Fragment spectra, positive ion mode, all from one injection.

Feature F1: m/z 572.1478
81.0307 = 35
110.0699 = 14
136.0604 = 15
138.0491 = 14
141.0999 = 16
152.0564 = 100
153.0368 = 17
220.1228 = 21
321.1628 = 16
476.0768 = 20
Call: Best ion formula, uncertain: C20H27N7O11P+. This scan alone may not settle the call. (p = 0.75). Observed at 164 s.
Candidates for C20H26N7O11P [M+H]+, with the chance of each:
- 14% Cc1cn(C2CC(OP(=O)(O)OCC3OC(n4cnc5c(=O)[nH]c(N)nc54)CC3O)C(CO)O2)c(=O)[nH]c1=O
- 3% Cc1cn(C2CC(CO)C(OP(=O)(O)OCC3OC(n4cnc5c(=O)[nH]c(N)nc54)CC3O)O2)c(=O)[nH]c1=O
- 3% Cc1cn(C2CC(O)C(COP(=O)(O)OC3CC(n4cnc5c(=O)[nH]c(N)nc54)OC3CO)O2)c(=O)[nH]c1=O
- 3% Cc1c2n(c(=O)[nH]c1=O)COC(CO)(COP(=O)(O)OC1CC(n3cnc4c(=O)[nH]c(N)nc43)OC1CO)C2
- 77% none of these
Peaks:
- m/z 136.0604 C4H10NO4+
- m/z 152.0564 C5H6N5O+

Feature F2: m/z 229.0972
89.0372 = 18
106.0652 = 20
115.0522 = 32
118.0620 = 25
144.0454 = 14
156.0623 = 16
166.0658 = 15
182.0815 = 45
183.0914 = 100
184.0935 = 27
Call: Likely formula C13H12N2O2 ([M+H]+, ion C13H13N2O2+). Some main peaks are unassigned, so the spectrum may be mixed. Observed at 189 s.

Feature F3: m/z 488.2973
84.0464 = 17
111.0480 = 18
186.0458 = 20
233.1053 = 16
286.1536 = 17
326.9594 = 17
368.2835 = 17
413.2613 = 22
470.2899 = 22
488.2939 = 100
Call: Best ion formula, uncertain: C26H43NNaO6+. This scan alone may not settle the call. Observed at 278 s.

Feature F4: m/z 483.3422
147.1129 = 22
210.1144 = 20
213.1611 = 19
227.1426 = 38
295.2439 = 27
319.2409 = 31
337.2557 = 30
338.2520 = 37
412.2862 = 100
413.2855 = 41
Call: [M+NH4]+ of C26H43NO6; best candidate, uncertain: glycocholic acid, CC(CCC(=O)NCC(=O)O)C1CCC2C3C(O)CC4CC(O)CCC4(C)C3CC(O)C12C. Likely class: Steroids and steroid derivatives. (p = 0.61). Observed at 298 s.
Candidates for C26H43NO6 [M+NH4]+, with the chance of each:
- 61% glycocholic acid, CC(CCC(=O)NCC(=O)O)C1CCC2C3C(O)CC4CC(O)CCC4(C)C3CC(O)C12C
- 5% CC(CCC(=O)NCC(=O)O)C1CCC2C3CC(O)C4CC(O)CCC4(C)C3CC(O)C12C
- 3% glycohyocholic acid, CC(CCC(=O)NCC(=O)O)C1CCC2C3C(O)C(O)C4CC(O)CCC4(C)C3CCC12C
- 31% none of these
Peaks:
- m/z 147.1129 C6H15N2O2+
- m/z 210.1144 C14H14N2+•
- m/z 227.1426 C16H19O+
- m/z 319.2409 C24H31+ (C2H16N2O6 lost)
- m/z 338.2520 C16H36NO6+ (C10H11N lost)
- m/z 412.2862 C26H38NO3+ (H9NO3 lost)

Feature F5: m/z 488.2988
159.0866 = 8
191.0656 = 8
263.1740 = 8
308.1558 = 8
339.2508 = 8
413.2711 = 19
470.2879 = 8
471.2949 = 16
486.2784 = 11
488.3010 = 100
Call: Best ion formula, uncertain: C26H43NNaO6+. Observed at 301 s.

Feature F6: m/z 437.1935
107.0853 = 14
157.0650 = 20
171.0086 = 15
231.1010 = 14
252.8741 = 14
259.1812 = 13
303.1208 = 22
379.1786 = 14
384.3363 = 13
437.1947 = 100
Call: Best ion formula, uncertain: C24H30NaO6+. Observed at 346 s.

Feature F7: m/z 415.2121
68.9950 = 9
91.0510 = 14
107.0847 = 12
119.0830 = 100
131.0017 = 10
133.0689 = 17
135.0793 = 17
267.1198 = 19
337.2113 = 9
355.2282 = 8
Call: Best ion formula, uncertain: C24H31O6+. This scan alone may not settle the call. Some main peaks are unassigned, so the spectrum may be mixed. Observed at 355 s.

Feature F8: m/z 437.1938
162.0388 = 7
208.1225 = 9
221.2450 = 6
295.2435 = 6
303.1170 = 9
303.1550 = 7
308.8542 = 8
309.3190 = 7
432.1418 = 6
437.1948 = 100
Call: Best ion formula, uncertain: C24H30NaO6+. This scan alone may not settle the call. Observed at 367 s.

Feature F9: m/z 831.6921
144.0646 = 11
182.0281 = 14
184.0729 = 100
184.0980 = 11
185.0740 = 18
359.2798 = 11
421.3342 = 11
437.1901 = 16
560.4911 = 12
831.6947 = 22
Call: Best ion formula, uncertain: C47H96N2O7P+. This scan alone may not settle the call. (p = 0.73). Observed at 379 s.
Peaks:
- m/z 144.0646 C6H10NO3+
- m/z 831.6947 C47H96N2O7P+ precursor

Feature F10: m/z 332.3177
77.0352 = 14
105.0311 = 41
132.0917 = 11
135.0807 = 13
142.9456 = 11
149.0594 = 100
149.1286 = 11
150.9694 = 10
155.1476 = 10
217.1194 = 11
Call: Best ion formula, uncertain: C19H42NO3+. This scan alone may not settle the call. Observed at 388 s.

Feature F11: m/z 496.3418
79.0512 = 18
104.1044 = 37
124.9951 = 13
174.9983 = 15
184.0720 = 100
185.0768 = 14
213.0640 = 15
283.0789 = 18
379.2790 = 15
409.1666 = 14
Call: Best ion formula, uncertain: C24H51NO7P+. Observed at 389 s.

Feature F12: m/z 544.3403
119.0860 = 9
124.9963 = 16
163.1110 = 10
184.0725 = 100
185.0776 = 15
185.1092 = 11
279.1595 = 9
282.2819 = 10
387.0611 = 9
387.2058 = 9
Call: Likely the lipid LPC 20:4 (C28H50NO7P, [M+H]+). (p = 0.74). Observed at 392 s.
Peaks:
- m/z 119.0860 C9H11+
- m/z 163.1110 C11H15O+
- m/z 279.1595 C16H23O4+

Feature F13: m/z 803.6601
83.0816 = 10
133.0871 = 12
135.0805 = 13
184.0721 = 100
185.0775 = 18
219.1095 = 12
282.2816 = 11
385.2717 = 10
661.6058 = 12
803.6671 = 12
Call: Best ion formula, uncertain: C45H92N2O7P+. Observed at 417 s.
Peaks:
- m/z 135.0805 C9H11O+
- m/z 803.6671 C45H92N2O7P+ precursor

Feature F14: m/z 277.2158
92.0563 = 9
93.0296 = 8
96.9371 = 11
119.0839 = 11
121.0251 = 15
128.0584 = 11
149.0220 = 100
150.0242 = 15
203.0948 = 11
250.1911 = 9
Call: Best ion formula, uncertain: C18H29O2+. This scan alone may not settle the call. Some main peaks are unassigned, so the spectrum may be mixed. Observed at 424 s.

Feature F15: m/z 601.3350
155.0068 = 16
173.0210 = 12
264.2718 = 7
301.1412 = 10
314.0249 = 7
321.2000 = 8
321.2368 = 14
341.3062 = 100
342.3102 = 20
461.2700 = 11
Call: A weak lead: LPI 18:0, C27H53O12P, [M+H]+. (p = 0.69). Observed at 437 s.
Peaks:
- m/z 173.0210 C3H10O6P+
- m/z 341.3062 C21H41O3+

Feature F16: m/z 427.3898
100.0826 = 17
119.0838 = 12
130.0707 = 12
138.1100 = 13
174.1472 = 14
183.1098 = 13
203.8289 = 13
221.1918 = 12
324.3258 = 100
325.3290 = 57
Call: Best ion formula, uncertain: C25H51N2O3+. This scan alone may not settle the call. Some main peaks are unassigned, so the spectrum may be mixed. Observed at 437 s.

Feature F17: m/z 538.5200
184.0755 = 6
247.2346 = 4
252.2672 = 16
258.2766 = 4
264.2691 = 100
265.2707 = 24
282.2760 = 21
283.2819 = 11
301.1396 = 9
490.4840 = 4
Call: A weak lead: Cer 34:1;O2, C34H67NO3, [M+H]+. This scan alone may not settle the call. (p = 0.54). Observed at 447 s.
Peaks:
- m/z 252.2672 C17H34N+
- m/z 264.2691 C18H34N+

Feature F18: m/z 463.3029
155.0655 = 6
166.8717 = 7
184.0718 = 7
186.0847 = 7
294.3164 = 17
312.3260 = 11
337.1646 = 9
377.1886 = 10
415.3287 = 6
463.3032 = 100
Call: Unassigned. Observed at 454 s.

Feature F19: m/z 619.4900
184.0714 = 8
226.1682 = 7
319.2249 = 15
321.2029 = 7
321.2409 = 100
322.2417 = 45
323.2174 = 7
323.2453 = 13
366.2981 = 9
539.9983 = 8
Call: Best ion formula, uncertain: C38H67O6+. This scan alone may not settle the call. (p = 0.80). Observed at 466 s.
Peaks:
- m/z 319.2249 C20H31O3+
- m/z 321.2409 C20H33O3+

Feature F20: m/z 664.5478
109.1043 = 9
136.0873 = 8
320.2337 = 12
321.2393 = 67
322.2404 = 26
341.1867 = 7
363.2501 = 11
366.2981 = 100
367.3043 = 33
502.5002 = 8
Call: Best ion formula, uncertain: C40H74NO6+. This scan alone may not settle the call. Observed at 467 s.

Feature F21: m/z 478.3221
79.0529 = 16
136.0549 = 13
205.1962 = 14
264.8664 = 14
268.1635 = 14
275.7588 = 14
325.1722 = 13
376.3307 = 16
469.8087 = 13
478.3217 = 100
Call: Best ion formula, uncertain: C33H40N3+. This scan alone may not settle the call. Some main peaks are unassigned, so the spectrum may be mixed. Observed at 469 s.

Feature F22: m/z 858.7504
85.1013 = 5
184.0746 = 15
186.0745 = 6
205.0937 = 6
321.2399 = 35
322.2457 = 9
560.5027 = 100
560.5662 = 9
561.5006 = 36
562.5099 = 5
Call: Best ion formula, uncertain: C54H100NO6+. This scan alone may not settle the call. (p = 0.82). Observed at 474 s.
Peaks:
- m/z 85.1013 C6H13+
- m/z 321.2399 C20H33O3+
- m/z 560.5027 C36H66NO3+

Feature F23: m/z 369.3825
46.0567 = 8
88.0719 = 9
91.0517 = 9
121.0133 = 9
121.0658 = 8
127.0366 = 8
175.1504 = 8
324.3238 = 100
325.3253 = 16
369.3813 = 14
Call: Best ion formula, uncertain: C23H49N2O+. This scan alone may not settle the call. (p = 0.84). Observed at 476 s.
Candidates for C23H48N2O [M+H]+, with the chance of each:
- 24% Stearamidopropyl dimethylamine, CCCCCCCCCCCCCCCCCC(=O)NCCCN(C)C
- 7% N-[3-(dimethylamino)propyl]-16-methylheptadecanamide, CC(C)CCCCCCCCCCCCCCC(=O)NCCCN(C)C
- 69% none of these
Peaks:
- m/z 324.3238 C21H42NO+ (C2H7N lost)
- m/z 369.3813 C23H49N2O+ precursor

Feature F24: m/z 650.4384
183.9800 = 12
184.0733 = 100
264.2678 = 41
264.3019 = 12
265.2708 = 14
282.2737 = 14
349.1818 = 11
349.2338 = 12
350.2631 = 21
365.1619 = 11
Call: Likely the lipid PC 25:1;O (C33H64NO9P, [M+H]+). (p = 0.74). Observed at 476 s.
Peaks:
- m/z 264.2678 C18H34N+

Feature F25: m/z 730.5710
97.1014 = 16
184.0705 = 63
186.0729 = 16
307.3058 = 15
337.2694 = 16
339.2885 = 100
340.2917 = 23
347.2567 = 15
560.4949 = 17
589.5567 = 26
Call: Best ion formula, uncertain: C41H81NO7P+. Observed at 481 s.

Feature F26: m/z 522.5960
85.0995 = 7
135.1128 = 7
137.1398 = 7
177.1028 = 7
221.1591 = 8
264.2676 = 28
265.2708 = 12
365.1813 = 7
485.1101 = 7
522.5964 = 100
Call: Best ion formula, uncertain: C36H76N+. Observed at 491 s.

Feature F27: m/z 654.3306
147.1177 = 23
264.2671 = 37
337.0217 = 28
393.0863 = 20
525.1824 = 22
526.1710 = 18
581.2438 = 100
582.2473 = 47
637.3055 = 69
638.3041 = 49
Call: Best ion formula, uncertain: C33H54NO8P2+. This spectrum alone may not be enough to confirm it. (p = 0.61). Observed at 521 s.
Peaks:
- m/z 264.2671 C18H34N+
- m/z 393.0863 C15H23O8P2+
- m/z 525.1824 C25H35O8P2+ (C8H19N lost)
- m/z 581.2438 C29H43O8P2+ (C4H11N lost)
- m/z 637.3055 C33H51O8P2+ (NH3 lost)
- m/z 638.3041 C32H50NO8P2+ (CH4 lost)

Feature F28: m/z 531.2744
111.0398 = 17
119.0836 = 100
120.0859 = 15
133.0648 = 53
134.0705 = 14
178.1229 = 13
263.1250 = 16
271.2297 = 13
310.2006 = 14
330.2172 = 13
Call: Unassigned. Observed at 522 s.

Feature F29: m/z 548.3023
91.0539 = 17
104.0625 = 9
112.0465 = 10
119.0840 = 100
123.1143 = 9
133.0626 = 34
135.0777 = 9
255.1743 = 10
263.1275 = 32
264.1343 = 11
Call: Small ions: 91.0539 C7H7+. Commonly read as 91.0539 (benzyl or tropylium), though other structures fit. Observed at 524 s.

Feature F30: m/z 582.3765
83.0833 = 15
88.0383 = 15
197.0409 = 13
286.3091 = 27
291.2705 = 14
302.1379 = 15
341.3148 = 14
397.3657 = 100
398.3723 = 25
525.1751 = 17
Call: A weak lead: PS O-22:0, C28H56NO9P, [M+H]+. Observed at 528 s.

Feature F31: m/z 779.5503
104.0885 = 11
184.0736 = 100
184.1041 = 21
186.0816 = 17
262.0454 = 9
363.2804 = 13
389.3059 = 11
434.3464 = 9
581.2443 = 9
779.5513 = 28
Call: Unassigned. Observed at 528 s.

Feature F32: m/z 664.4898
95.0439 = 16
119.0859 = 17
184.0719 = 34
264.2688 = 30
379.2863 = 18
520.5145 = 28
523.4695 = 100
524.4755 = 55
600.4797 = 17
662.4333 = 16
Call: Best ion formula, uncertain: C35H71NO8P+. Observed at 533 s.

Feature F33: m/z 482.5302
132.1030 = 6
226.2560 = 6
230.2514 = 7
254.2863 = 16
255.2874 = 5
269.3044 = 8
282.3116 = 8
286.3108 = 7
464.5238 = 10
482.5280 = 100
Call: The ion is C32H68NO+. This scan alone may not settle the call. Observed at 548 s.

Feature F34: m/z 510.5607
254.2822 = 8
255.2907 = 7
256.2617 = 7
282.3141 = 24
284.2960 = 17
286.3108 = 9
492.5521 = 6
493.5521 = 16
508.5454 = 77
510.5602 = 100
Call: Best ion formula, uncertain: C34H72NO+. Observed at 558 s.

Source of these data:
Species named by the depositors: Pseudomonas aeruginosa group
Instrument: maXis
Setting: pH 6
Material: sputum culture in artificial CF medium
Health: cystic fibrosis
Data set: WinCF pH Experiments
Repository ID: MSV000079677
